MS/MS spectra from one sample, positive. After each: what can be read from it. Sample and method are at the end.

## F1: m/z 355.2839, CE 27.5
[55.0551, 38%] C4H7+;[67.0550, 86%] C5H7+;[69.0706, 55%] C5H9+;[79.0549, 23%] C6H7+;[81.0705, 100%] C6H9+
[83.0862, 32%] C6H11+;[93.0705, 30%] C7H9+;[95.0860, 90%] C7H11+;[97.1016, 24%] C7H13+;[109.1015, 44%] C8H13+
[121.1013, 32%] C9H13+;[245.2263, 47%] C18H29+ (loss of C3H10O4);[263.2368, 42%] C18H31O+ (loss of C3H8O3);[337.2744, 26%] C21H37O3+ (loss of H2O)
Composition C21H39O4+; not identified further. (p = 1.00).

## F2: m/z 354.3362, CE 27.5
[55.0551, 13%] C4H7+;[57.0707, 17%] C4H9+;[58.0660, 18%] C3H8N+;[67.0550, 10%] C5H7+;[69.0707, 22%] C5H9+
[70.0659, 9%] C4H8N+;[71.0862, 9%] C5H11+;[81.0706, 16%] C6H9+;[83.0862, 13%] C6H11+;[95.0860, 18%] C7H11+
[97.1016, 8%] C7H13+;[109.1015, 10%] C8H13+;[336.3257, 16%] C22H42NO+ (loss of H2O);[354.3363, 100%] precursor
Likely formula C22H43NO2 ([M+H]+, ion C22H44NO2+). (p = 0.75).

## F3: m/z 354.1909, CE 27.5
[69.0707, 13%] C5H9+;[86.0970, 100%] C5H12N+;[91.0544, 15%] C7H7+;[117.0702, 33%] C9H9+;[131.0855, 13%] C10H11+
[135.0804, 30%] C9H11O+;[159.0805, 19%] C11H11O+ (loss of C7H17NO5);[163.0755, 20%] C10H11O2+ (loss of C8H17NO4);[177.0909, 16%] C11H13O2+ (loss of C7H15NO4);[181.0859, 14%] C10H13O3+ (loss of C8H15NO3)
[187.0753, 13%] C12H11O2+ (loss of C6H17NO4);[205.0858, 75%] C12H13O3+ (loss of C6H15NO3);[290.1748, 57%] C17H24NO3+ (loss of CH2O2 + H2O);[308.1857, 29%] C17H26NO4+ (loss of CH2O2)
[M+H]+ of C18H27NO6; a weak lead is CCC(C)C(NC(=O)CC1CCC(=O)C1CC=CCC(=O)O)C(=O)O or something close to it. Likely class: Carboxylic acids and derivatives. (p = 0.51).
Possible structures for C18H27NO6 [M+H]+ (probability): CCC(C)C(NC(=O)CC1CCC(=O)C1CC=CCC(=O)O)C(=O)O (0.38); not listed (0.62)

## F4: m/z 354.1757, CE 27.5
[69.0705, 17%] C5H9+;[70.9589, 11%];[71.0497, 13%] C4H7O+;[84.0815, 10%];[91.0582, 55%]
[101.0237, 17%] C4H5O3+;[113.0600, 100%] C6H9O2+;[115.0754, 39%] C6H11O2+;[131.0702, 30%] C6H11O3+;[157.0853, 10%] C8H13O3+ (loss of C6H15NO6)
[175.0965, 28%] C8H15O4+ (loss of C6H13NO5);[196.1697, 32%] C12H22NO+ (loss of C2H6O8);[268.9785, 14%];[285.0095, 15%]
Tentative composition C14H28NO9+. (p = 0.59).

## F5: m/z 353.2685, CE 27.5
[55.0551, 32%] C4H7+;[67.0551, 86%] C5H7+;[69.0705, 28%] C5H9+;[79.0550, 38%] C6H7+;[81.0705, 100%] C6H9+
[93.0705, 41%] C7H9+;[95.0860, 75%] C7H11+;[107.0859, 42%] C8H11+;[109.1015, 28%] C8H13+;[121.1014, 34%] C9H13+
[165.1277, 41%] C11H17O+ (loss of C10H20O3);[261.2212, 42%] C18H29O+ (loss of C3H8O3);[317.2482, 47%] C21H33O2+ (loss of 2 H2O);[335.2575, 59%] C21H35O3+ (loss of H2O)
Tentatively the lipid MG 18:3 (C21H36O4, [M+H]+). (p = 0.55).

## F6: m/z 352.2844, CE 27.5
[55.0551, 20%] C4H7+;[67.0551, 41%] C5H7+;[71.0863, 61%] C5H11+;[72.0451, 41%] C3H6NO+;[79.0550, 22%] C6H7+
[81.0706, 48%] C6H9+;[93.0705, 29%] C7H9+;[95.0861, 41%] C7H11+;[99.0809, 33%] C6H11O+;[107.0861, 31%] C8H11+
[165.1274, 100%] C11H17O+ (loss of C10H21NO2);[236.2007, 48%] C15H26NO+ (loss of C6H12O2);[289.2163, 32%] C19H29O2+ (loss of C2H9NO);[334.2740, 84%] C21H36NO2+ (loss of H2O)
Likely formula C21H37NO3 ([M+H]+, ion C21H38NO3+). (p = 0.84).

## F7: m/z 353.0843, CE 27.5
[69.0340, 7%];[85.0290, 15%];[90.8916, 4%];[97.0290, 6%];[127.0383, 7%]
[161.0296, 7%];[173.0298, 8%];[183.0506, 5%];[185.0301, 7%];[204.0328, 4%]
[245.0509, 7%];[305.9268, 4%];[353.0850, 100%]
Small ions: 97.0290 C5H5O2+, 85.0290 C4H5O2+, 69.0340 C4H5O+. Formula: undetermined. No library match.

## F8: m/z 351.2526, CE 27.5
[67.0550, 55%] C5H7+;[79.0549, 59%] C6H7+;[81.0705, 70%] C6H9+;[91.0547, 60%] C7H7+;[93.0704, 100%] C7H9+
[95.0860, 51%] C7H11+;[105.0703, 57%] C8H9+;[107.0860, 63%] C8H11+;[119.0857, 60%] C9H11+;[121.1013, 50%] C9H13+
[133.1013, 57%] C10H13+;[135.1168, 48%] C10H15+;[259.2057, 96%] C18H27O+ (loss of C3H8O3);[351.2544, 48%] precursor
Likely formula C21H34O4 ([M+H]+, ion C21H35O4+). (p = 0.93).

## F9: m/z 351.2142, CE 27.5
[67.0550, 18%] C5H7+;[79.0549, 17%] C6H7+;[81.0705, 17%] C6H9+;[91.0547, 14%] C7H7+;[93.0704, 18%] C7H9+
[95.0861, 9%] C7H11+;[105.0702, 13%] C8H9+;[107.0859, 12%] C8H11+;[119.0858, 11%] C9H11+;[121.1013, 9%] C9H13+
[133.1012, 9%] C10H13+;[147.1169, 8%] C11H15+;[259.2053, 15%] C18H27O+ (loss of H5NaO4);[351.2134, 100%] precursor
Tentative composition C18H32NaO5+. The call may need more than this one scan. (p = 0.52).

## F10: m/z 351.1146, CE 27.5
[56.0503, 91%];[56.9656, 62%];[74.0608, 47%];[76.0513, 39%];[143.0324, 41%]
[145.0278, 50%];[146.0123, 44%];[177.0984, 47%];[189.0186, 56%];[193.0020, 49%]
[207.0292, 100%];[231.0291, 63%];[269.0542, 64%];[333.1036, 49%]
Neutral losses: H2O to 333.1036. Formula: undetermined. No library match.

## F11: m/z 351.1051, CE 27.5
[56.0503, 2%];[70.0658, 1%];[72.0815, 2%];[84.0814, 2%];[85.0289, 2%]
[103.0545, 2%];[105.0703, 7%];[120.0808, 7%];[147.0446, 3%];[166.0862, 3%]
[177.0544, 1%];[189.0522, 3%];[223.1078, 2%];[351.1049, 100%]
Neutral losses: C6H10O5 to 189.0522. Small ions: 120.0808 C8H10N+, 105.0703 C8H9+, 103.0545 C8H7+, 85.0289 C4H5O2+. Formula: undetermined. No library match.

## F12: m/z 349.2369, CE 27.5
[67.0551, 61%] C5H7+;[69.0707, 46%] C5H9+;[79.0549, 100%] C6H7+;[81.0705, 58%] C6H9+;[91.0547, 92%] C7H7+
[93.0704, 70%] C7H9+;[105.0702, 95%] C8H9+;[107.0859, 95%] C8H11+;[119.0858, 44%] C9H11+;[133.1012, 47%] C10H13+
[145.1012, 64%] C11H13+;[257.1898, 49%] C18H25O+ (loss of C3H8O3);[275.2004, 69%] C18H27O2+ (loss of C3H6O2);[349.2371, 54%] precursor
Tentatively the lipid MG 18:4;O (C21H34O5, [M+H-H2O]+). (p = 0.57).

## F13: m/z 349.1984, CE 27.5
[55.0550, 12%] C4H7+;[67.0550, 19%] C5H7+;[79.0549, 27%] C6H7+;[81.0705, 18%] C6H9+;[91.0547, 19%] C7H7+
[93.0704, 19%] C7H9+;[95.0860, 12%] C7H11+;[105.0702, 20%] C8H9+;[107.0859, 17%] C8H11+;[119.0857, 12%] C9H11+
[133.1012, 10%] C10H13+;[251.1259, 21%] C12H20NaO4+ (loss of C6H10O);[275.2003, 16%] C18H27O2+ (loss of H3NaO3);[349.1984, 100%] precursor
Likely formula C18H30O5 ([M+Na]+, ion C18H30NaO5+). (p = 0.81).

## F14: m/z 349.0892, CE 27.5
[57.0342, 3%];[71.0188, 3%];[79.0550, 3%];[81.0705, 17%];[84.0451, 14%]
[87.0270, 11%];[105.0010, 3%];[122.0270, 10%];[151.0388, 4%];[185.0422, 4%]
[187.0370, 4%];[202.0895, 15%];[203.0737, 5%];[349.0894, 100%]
Neutral losses: C6H10O5 to 187.0370. Small ions: 81.0705 C6H9+. Formula: undetermined. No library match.

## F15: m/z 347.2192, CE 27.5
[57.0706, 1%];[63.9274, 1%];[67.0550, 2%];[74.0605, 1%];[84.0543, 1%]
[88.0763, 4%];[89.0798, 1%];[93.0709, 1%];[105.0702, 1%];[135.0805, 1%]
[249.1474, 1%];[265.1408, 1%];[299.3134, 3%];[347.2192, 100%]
Small ions: 135.0805 C9H11O+, 105.0702 C8H9+, 74.0605 C3H8NO+. Formula: undetermined. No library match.

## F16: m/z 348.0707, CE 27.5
[85.0291, 7%] C4H5O2+;[97.0289, 2%];[98.9847, 3%];[123.0443, 3%];[136.0619, 100%] C5H6N5+ protonated adenine
[164.9951, 3%];[348.0701, 6%] precursor
Likely adenosine 5'-monophosphate, Nc1ncnc2c1ncn2C1OC(COP(=O)(O)O)C(O)C1O (C10H14N5O7P, [M+H]+). (p = 0.78).
Possible structures for C10H14N5O7P [M+H]+ (probability): adenosine 5'-monophosphate, Nc1ncnc2c1ncn2C1OC(COP(=O)(O)O)C(O)C1O (0.78); 2'-Adenylic acid, Nc1ncnc2c1ncn2C1OC(CO)C(O)C1OP(=O)(O)O (0.05); 3'-AMP, Nc1ncnc2c1ncn2C1OC(CO)C(OP(=O)(O)O)C1O (0.04); 7-(5-O-phosphono-ribofuranosyl)-7H-purin-2-amine, N=c1nc2ncn(C3OC(COP(=O)(O)O)C(O)C3O)c2c[nH]1 (0.03); not listed (0.10)

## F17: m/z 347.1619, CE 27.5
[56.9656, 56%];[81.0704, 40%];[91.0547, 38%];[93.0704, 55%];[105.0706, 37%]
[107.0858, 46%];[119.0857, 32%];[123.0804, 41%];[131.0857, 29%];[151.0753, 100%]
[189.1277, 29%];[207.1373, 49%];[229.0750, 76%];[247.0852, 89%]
Small ions: 131.0857 C10H11+, 123.0804 C8H11O+, 119.0857 C9H11+, 107.0858 C8H11+, 93.0704 C7H9+, 91.0547 C7H7+, 81.0704 C6H9+. Formula: undetermined. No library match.

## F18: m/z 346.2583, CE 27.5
[55.0550, 66%] C4H7+;[67.0549, 99%] C5H7+;[69.0707, 78%] C5H9+;[79.0549, 50%] C6H7+;[81.0706, 100%] C6H9+
[83.0860, 36%] C6H11+;[91.0546, 47%] C7H7+;[93.0701, 55%] C7H9+;[95.0861, 70%] C7H11+;[105.0701, 56%] C8H9+
[107.0859, 32%] C8H11+;[109.1014, 52%] C8H13+;[145.1015, 33%] C11H13+;[173.1171, 49%] C9H17O3+ (loss of C9H19NO2)
Likely formula C18H32O5 ([M+NH4]+, ion C18H36NO5+). (p = 0.81).

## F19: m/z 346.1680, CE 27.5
[58.9958, 10%] C2H3S+;[76.0222, 22%] C2H6NS+;[81.0706, 12%] C6H9+;[95.0860, 20%] C7H11+;[105.0009, 12%] C3H5O2S+
[105.0702, 10%] C8H9+;[119.0857, 10%] C9H11+;[122.0272, 100%] C3H8NO2S+;[123.0807, 10%] C8H11O+;[137.1325, 13%] C10H17+
[161.1324, 13%] C12H17+ (loss of C4H11NO5S);[179.1432, 9%] C12H19O+ (loss of C4H9NO4S);[189.1271, 10%] C13H17O+ (loss of C3H11NO4S);[207.1381, 44%] C13H19O2+ (loss of C3H9NO3S)
Likely formula C16H27NO5S ([M+H]+, ion C16H28NO5S+). Likely class: Carboxylic acids and derivatives. (p = 0.70).

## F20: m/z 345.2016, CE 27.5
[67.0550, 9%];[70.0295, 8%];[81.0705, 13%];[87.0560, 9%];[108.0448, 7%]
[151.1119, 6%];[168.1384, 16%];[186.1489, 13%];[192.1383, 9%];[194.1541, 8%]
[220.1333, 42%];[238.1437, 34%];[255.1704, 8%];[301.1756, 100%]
Small ions: 168.1384 C10H18NO+, 151.1119 C10H15O+, 108.0448 C6H6NO+. Candidate ion formulas, none certain: C16H29N2O6+, score 0.40. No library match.

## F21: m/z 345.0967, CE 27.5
[148.0517, 5%] C9H8O2+•;[167.0340, 12%] C8H7O4+ (loss of C10H10O3);[184.0373, 3%] C8H8O5+•;[241.0491, 5%] C14H9O4+ (loss of C4H8O3);[242.0573, 18%] C14H10O4+•
[257.0807, 10%] C15H13O4+ (loss of C3H4O3);[270.0517, 11%] C15H10O5+•;[284.0669, 4%];[285.0754, 26%] C16H13O5+ (loss of C2H4O2);[298.0467, 7%] C16H10O6+•
[313.0708, 13%] C17H13O6+ (loss of CH4O);[329.0656, 4%] C17H13O7+ (loss of CH4);[330.0724, 4%] C17H14O7+•;[345.0966, 100%] precursor
[M+H]+ of C18H16O7; a weak lead is Derrugenin, COc1cc(O)c2c(=O)c(-c3cc(OC)c(O)cc3OC)coc2c1 or something close to it. (p = 0.50).

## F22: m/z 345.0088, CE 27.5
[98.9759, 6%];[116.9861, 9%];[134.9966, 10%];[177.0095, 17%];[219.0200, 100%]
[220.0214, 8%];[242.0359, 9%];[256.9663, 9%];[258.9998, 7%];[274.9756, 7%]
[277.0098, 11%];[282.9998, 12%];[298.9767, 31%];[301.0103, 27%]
Likely metal adduct ion. (p = 0.54).

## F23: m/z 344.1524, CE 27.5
[76.0222, 21%] C2H6NS+;[86.0970, 13%] C5H12N+;[105.0009, 12%] C3H5O2S+;[121.0650, 11%] C8H9O+;[122.0272, 91%] C3H8NO2S+
[135.0804, 11%] C9H11O+;[159.1170, 21%] C12H15+ (loss of C4H11NO5S);[163.1117, 14%] C11H15O+ (loss of C5H11NO4S);[165.0910, 100%] C10H13O2+ (loss of C6H13NO3S);[177.1274, 72%] C12H17O+ (loss of C4H9NO4S)
[181.1222, 11%] C11H17O2+ (loss of C5H9NO3S);[187.1115, 20%] C13H15O+ (loss of C3H11NO4S);[205.1222, 31%] C13H17O2+ (loss of C3H9NO3S);[223.1328, 32%] C13H19O3+ (loss of C3H7NO2S)
Likely formula C16H25NO5S ([M+H]+, ion C16H26NO5S+). (p = 0.76).

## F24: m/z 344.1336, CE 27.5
[61.0290, 2%];[69.0340, 4%];[85.0290, 15%] C4H5O2+;[91.0547, 8%] C7H7+;[97.0287, 3%]
[119.0494, 24%] C8H7O+;[123.0436, 2%];[127.0387, 2%];[145.0490, 3%];[147.0439, 100%] C9H7O2+ (loss of C6H15NO6)
[165.0546, 41%] C9H9O3+ (loss of C6H13NO5)
[M+NH4]+ of C15H18O8; a weak lead is Coumaroyl Hexoside, O=C(C=Cc1ccc(O)cc1)OC1OC(CO)C(O)C(O)C1O or something close to it. (p = 0.55).
Possible structures for C15H18O8 [M+NH4]+ (probability): Coumaroyl Hexoside, O=C(C=Cc1ccc(O)cc1)OC1OC(CO)C(O)C(O)C1O (0.55); O=C(C=Cc1ccccc1O)OC1OC(CO)C(O)C(O)C1O (0.05); O=C(C=Cc1ccc(O)cc1)OCC1OC(O)C(O)C(O)C1O (0.04); O=C(O)C=Cc1ccc(OC2OC(CO)C(O)C(O)C2O)cc1 (0.04); not listed (0.32)

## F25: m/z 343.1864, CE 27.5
[55.0550, 15%] C4H7+;[56.9656, 12%];[69.0342, 14%] C4H5O+;[70.0659, 72%] C4H8N+;[72.0816, 100%] C4H10N+
[81.0707, 25%] C6H9+;[84.0814, 17%] C5H10N+;[98.0605, 23%] C5H8NO+;[99.0923, 28%] C5H11N2+;[152.1432, 33%] C10H18N+ (loss of C6H9NO6)
[169.1696, 22%] C10H21N2+ (loss of C6H6O6);[182.0812, 15%] C9H12NO3+ (loss of C7H15NO3);[307.1651, 81%] C16H23N2O4+ (loss of 2 H2O);[325.1765, 53%] C16H25N2O5+ (loss of H2O)
Likely formula C16H26N2O6 ([M+H]+, ion C16H27N2O6+). (p = 0.79).

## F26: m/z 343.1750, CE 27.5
[69.0343, 18%] C4H5O+;[85.0290, 43%] C4H5O2+;[93.0704, 12%] C7H9+;[95.0496, 19%] C6H7O+;[97.0288, 15%] C5H5O2+
[105.0704, 10%] C8H9+;[107.0859, 13%] C8H11+;[121.1014, 14%] C9H13+;[125.0598, 13%] C7H9O2+;[127.0390, 10%] C6H7O3+
[145.0496, 10%] C6H9O4+ (loss of C11H18O3);[145.1012, 18%] C11H13+ (loss of C6H14O7);[163.1118, 100%] C11H15O+ (loss of C6H12O6);[181.1223, 21%] C11H17O2+ (loss of C6H10O5)
Likely formula C17H26O7 ([M+H]+, ion C17H27O7+). (p = 0.75).
Possible structures for C17H26O7 [M+H]+ (probability): Jasmolone glucoside, CCC=CCC1=C(C)C(OC2OC(CO)C(O)C(O)C2O)CC1=O (0.13); not listed (0.87)

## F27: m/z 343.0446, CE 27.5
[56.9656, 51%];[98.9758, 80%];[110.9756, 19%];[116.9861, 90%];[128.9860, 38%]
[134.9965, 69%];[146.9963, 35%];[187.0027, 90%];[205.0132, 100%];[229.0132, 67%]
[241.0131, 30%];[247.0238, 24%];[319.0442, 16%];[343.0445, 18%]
Probably not a sample metabolite as such: calcium adduct ion, CaC11H15N2O8+. (p = 0.70).

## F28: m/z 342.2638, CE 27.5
[55.0551, 68%] C4H7+;[67.0550, 59%] C5H7+;[69.0707, 100%] C5H9+;[79.0549, 48%] C6H7+;[81.0706, 67%] C6H9+
[91.0548, 37%] C7H7+;[93.0702, 55%] C7H9+;[97.1018, 54%] C7H13+;[105.0702, 78%] C8H9+;[107.0859, 66%] C8H11+
[119.0859, 43%] C9H11+;[125.0964, 74%] C8H13O+;[203.1278, 88%] C10H19O4+ (loss of C9H17N);[275.2013, 53%] C18H27O2+ (loss of CH9NO2)
Likely formula C19H32O4 ([M+NH4]+, ion C19H36NO4+). (p = 0.86).

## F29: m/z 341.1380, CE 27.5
[137.0597, 100%] C8H9O2+;[174.0674, 19%] C11H10O2+•;[187.0752, 52%] C12H11O2+ (loss of C8H10O3);[189.0907, 20%] C12H13O2+ (loss of C8H8O3);[203.0858, 14%] C16H11+ (loss of C4H10O5)
[217.0858, 32%] C13H13O3+ (loss of C7H8O2);[219.0805, 14%] C16H11O+ (loss of C4H10O4);[248.0831, 18%] C17H12O2+•;[263.1065, 16%] C18H15O2+ (loss of C2H6O3);[279.1017, 17%] C18H15O3+ (loss of C2H6O2)
[291.1013, 36%] C19H15O3+ (loss of CH6O2);[296.1043, 14%] C18H16O4+•;[311.1275, 18%] C19H19O4+ (loss of CH2O);[323.1274, 35%] C20H19O4+ (loss of H2O)
Likely pinoresinol, COc1cc(C2OCC3C(c4ccc(O)c(OC)c4)OCC23)ccc1O (C20H22O6, [M+H-H2O]+). (p = 0.71).
Possible structures for C20H22O6 [M+H-H2O]+ (probability): pinoresinol, COc1cc(C2OCC3C(c4ccc(O)c(OC)c4)OCC23)ccc1O (0.71); COc1cc(C2c3cc(O)c(OC)cc3CC3C(O)OCC23)ccc1O (0.08); COc1cc(C2c3cc(O)c(OC)cc3C(O)C3COCC23)ccc1O (0.07); not listed (0.14)

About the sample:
Species named by the depositors: Sesbania cannabina
Instrument: Q Exactive
Project: Reference metabolome of Sesbania cannabina, several tissues, redundant spectra removed
